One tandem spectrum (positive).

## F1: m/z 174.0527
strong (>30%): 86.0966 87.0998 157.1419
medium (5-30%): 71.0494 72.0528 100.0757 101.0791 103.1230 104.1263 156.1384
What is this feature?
Ion formula C8H9NNaO2+; adduct and structure open. This ion alone may not settle the call. Much of the strong signal is not assigned to this ion. Elutes at 34 s.

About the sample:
Source given for the study: environmental samples
Instrument: Q Exactive
Method: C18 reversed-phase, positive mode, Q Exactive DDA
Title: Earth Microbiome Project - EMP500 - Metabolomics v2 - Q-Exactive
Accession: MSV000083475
